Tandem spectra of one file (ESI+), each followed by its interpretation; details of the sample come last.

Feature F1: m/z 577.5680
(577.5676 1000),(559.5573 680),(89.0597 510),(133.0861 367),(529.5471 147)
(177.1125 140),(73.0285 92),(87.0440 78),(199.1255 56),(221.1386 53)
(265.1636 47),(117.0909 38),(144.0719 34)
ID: Losses from the precursor: H2O to 559.5573. Fragments with one fitting formula: 117.0909 C6H13O2+, 89.0597 C4H9O2+, 87.0440 C4H7O2+, 73.0285 C3H5O2+. Possible markers: 89.0597 (polyethylene glycol unit). The spectrum may be mixed. Retention 9.0 min. Collision energy 35.

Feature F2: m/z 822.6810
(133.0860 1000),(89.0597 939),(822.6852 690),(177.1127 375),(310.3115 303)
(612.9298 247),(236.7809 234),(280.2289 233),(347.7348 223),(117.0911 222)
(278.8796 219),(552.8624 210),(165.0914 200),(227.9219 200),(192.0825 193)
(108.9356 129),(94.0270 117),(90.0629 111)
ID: Fragments with one fitting formula: 165.0914 C10H13O2+, 117.0911 C6H13O2+, 89.0597 C4H9O2+. Possible markers: 89.0597 (polyethylene glycol unit). Retention 9.0 min. Collision energy 35.

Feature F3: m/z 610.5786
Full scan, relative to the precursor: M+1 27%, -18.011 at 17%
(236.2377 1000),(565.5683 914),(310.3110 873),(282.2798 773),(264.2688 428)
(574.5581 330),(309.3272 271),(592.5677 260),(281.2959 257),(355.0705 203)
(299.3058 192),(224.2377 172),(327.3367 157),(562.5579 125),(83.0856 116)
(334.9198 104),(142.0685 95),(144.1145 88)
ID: Probably Cer 38:1;O3, C38H75NO4, as [M+H]+. Retention 9.0 min. Collision energy 35.
Peaks:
83.0856: C6H11+
224.2377: C15H30N+
236.2377: C16H30N+
264.2688: C18H34N+
282.2798: C18H36NO+
310.3110: C20H40NO+
562.5579: C37H72NO2+ (loss of CH4O2)
574.5581: C38H72NO2+ (loss of 2 H2O)
592.5677: C38H74NO3+ (loss of H2O)

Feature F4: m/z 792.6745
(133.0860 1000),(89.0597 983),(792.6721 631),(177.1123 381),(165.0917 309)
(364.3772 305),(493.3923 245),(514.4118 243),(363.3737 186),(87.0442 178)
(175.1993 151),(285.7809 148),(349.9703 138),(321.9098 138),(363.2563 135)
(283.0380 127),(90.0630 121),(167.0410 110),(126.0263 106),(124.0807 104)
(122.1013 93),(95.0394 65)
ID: Fragments with one fitting formula: 165.0917 C10H13O2+, 89.0597 C4H9O2+, 87.0442 C4H7O2+. Possible markers: 89.0597 (polyethylene glycol unit). The spectrum may be mixed. Retention 9.0 min. Collision energy 35.

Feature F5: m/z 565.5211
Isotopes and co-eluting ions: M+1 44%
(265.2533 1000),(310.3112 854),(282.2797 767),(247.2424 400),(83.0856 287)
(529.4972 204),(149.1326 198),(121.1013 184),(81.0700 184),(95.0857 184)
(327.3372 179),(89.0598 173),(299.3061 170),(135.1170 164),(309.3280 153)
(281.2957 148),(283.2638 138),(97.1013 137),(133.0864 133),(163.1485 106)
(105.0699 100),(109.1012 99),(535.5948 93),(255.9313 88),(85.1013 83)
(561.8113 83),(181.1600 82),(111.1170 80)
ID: Best ion formula, uncertain: C36H69O4+. Retention 9.0 min. Collision energy 35.
Peaks:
81.0700: C6H9+
83.0856: C6H11+
85.1013: C6H13+
95.0857: C7H11+
97.1013: C7H13+
105.0699: C8H9+
109.1012: C8H13+
111.1170: C8H15+
121.1013: C9H13+
135.1170: C10H15+
149.1326: C11H17+
163.1485: C12H19+
247.2424: C18H31+
265.2533: C18H33O+
283.2638: C18H35O2+
529.4972: C36H65O2+ (loss of 2 H2O)

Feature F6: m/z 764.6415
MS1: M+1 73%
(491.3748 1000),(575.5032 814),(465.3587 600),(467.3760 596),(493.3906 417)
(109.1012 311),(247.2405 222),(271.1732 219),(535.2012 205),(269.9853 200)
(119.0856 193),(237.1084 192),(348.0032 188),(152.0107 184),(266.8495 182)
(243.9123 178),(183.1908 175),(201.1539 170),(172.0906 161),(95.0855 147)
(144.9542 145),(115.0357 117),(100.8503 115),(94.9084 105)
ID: Ion C46H86NO7+, likely [M+NH4]+ of C46H82O7; structure open. Class: Glycerolipids. This scan alone may not settle the call. Retention 9.0 min. Collision energy 35.
Peaks:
95.0855: C7H11+
109.1012: C8H13+
119.0856: C9H11+
152.0107: C7H4O4+•
465.3587: C28H49O5+
491.3748: C30H51O5+
493.3906: C30H53O5+
575.5032: C37H67O4+

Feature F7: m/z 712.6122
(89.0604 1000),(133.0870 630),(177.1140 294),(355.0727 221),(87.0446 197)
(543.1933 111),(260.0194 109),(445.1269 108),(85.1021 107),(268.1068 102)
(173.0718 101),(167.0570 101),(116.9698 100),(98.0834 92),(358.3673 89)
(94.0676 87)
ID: Best ion formula, uncertain: C42H82NO7+. Retention 9.0 min. Collision energy 35.
Peaks:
85.1021: C6H13+
87.0446: C4H7O2+
167.0570: C8H9NO3+•
358.3673: C22H48NO2+

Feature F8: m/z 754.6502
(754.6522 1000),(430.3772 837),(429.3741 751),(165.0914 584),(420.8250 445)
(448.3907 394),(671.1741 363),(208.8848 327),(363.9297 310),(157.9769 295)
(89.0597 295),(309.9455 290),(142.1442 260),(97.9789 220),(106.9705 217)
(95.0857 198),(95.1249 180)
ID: Fragments with one fitting formula: 165.0914 C10H13O2+, 95.0857 C7H11+, 89.0597 C4H9O2+. Possible markers: 89.0597 (polyethylene glycol unit). Retention 9.0 min. Collision energy 35.

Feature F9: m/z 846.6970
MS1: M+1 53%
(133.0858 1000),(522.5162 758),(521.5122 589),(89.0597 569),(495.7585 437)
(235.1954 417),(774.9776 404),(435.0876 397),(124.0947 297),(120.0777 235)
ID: Best ion formula, uncertain: C48H97NO8P+. Retention 9.0 min. Collision energy 35.

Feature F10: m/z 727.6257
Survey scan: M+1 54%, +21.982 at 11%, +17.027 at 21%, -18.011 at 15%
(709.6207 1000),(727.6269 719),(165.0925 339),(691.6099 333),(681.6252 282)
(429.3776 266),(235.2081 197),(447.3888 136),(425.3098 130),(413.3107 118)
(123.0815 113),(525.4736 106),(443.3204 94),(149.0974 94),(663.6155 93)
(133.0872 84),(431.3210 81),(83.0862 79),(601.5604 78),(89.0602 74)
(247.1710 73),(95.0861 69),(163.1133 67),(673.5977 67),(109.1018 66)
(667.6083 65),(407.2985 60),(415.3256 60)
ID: Best ion formula, uncertain: C47H83O5+. This scan alone may not settle the call. Retention 9.0 min. Collision energy 35.

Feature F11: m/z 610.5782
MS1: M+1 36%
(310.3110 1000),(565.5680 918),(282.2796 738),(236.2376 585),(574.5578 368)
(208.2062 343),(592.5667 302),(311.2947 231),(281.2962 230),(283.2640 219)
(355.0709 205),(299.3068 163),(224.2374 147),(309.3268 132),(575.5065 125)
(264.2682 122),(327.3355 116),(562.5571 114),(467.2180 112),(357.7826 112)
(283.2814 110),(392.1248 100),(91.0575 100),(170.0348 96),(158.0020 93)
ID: Probably Cer 38:1;O3, C38H75NO4, as [M+H]+. Retention 9.0 min. Collision energy 35.
Peaks:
208.2062: C14H26N+
224.2374: C15H30N+
236.2376: C16H30N+
264.2682: C18H34N+
282.2796: C18H36NO+
283.2640: C18H35O2+
310.3110: C20H40NO+
311.2947: C20H39O2+
562.5571: C37H72NO2+ (loss of CH4O2)
574.5578: C38H72NO2+ (loss of 2 H2O)
592.5667: C38H74NO3+ (loss of H2O)

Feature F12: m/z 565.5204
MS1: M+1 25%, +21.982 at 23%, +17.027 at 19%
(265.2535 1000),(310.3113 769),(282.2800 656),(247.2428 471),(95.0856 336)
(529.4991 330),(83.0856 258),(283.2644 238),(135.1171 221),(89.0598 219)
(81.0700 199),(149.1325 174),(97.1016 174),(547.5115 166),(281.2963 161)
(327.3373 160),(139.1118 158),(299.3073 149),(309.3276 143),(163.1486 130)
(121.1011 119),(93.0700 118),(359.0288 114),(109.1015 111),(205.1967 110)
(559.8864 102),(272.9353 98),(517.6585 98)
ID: Best ion formula, uncertain: C36H69O4+. Retention 9.0 min. Collision energy 35.
Peaks:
81.0700: C6H9+
83.0856: C6H11+
93.0700: C7H9+
95.0856: C7H11+
97.1016: C7H13+
109.1015: C8H13+
121.1011: C9H13+
135.1171: C10H15+
139.1118: C9H15O+
149.1325: C11H17+
163.1486: C12H19+
247.2428: C18H31+
265.2535: C18H33O+
283.2644: C18H35O2+
529.4991: C36H65O2+ (loss of 2 H2O)

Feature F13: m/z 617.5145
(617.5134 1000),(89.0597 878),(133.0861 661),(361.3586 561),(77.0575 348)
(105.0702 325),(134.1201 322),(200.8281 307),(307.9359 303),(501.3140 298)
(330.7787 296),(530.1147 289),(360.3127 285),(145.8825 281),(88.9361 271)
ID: Best ion formula, uncertain: C39H69O5+. This scan alone may not settle the call. The spectrum may be mixed. Retention 9.1 min. Collision energy 35.

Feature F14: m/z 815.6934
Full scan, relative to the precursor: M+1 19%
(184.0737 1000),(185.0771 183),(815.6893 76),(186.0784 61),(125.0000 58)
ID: Probably SM 42:2;O2, C47H93N2O6P, as [M+H]+. The selected precursor is its M+2 isotope peak. Retention 9.1 min. Collision energy 35.

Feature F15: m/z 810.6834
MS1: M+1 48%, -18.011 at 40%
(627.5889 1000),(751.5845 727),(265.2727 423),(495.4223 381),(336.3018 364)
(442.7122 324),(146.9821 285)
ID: Best ion formula, uncertain: C48H92NO8+. Retention 9.1 min. Collision energy 35.

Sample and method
Source: Homo sapiens
MS platform: Obitrap ID-X Tribrid
Study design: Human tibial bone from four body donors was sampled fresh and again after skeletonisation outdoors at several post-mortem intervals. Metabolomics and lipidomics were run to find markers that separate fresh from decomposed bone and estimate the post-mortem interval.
Run details: time: 219 days post-mortem; method: reversed-phase C18, positive ESI, lipidomics; material: tibial bone; decomposition stage: Skeletonised; clinical group: deceased body donor
Study: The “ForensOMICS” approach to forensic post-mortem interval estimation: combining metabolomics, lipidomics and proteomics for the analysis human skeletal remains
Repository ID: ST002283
